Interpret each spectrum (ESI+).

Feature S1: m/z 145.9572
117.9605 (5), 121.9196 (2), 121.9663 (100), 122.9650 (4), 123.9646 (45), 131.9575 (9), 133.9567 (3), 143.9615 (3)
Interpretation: Reads as inorganic or metal-containing ion. (p = 0.80). RT 10.1 min.

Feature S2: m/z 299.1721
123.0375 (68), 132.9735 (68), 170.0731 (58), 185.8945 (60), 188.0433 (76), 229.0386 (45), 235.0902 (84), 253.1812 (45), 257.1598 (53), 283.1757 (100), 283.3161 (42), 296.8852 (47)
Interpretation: Ion formula probably C16H24N2NaO2+. A better scan would help confirm this. RT 9.8 min.

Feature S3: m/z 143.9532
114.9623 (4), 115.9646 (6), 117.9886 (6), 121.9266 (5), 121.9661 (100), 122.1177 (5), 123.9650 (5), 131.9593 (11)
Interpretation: Reads as inorganic or metal-containing ion. (p = 0.80). RT 10.5 min.

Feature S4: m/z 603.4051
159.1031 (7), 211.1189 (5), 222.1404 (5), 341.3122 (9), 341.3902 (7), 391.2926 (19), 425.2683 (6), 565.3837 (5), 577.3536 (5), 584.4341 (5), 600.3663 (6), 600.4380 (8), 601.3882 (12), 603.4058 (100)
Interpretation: Ion formula probably C30H60NaO10+. Another ion of the same compound would help confirm this. RT 6.7 min.

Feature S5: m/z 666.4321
99.1181 (3), 124.9993 (4), 184.0725 (100, C5H15NO4P+), 185.0706 (7), 186.0237 (4), 211.1430 (3), 276.9958 (3), 352.2589 (3), 353.3240 (4), 631.3817 (4), 663.4729 (14), 664.4308 (3), 664.4960 (7), 666.4337 (63, C33H65NO10P+ precursor)
Interpretation: Probably PC 25:1;O2, C33H64NO10P, as [M+H]+. (p = 0.76). RT 6.9 min.
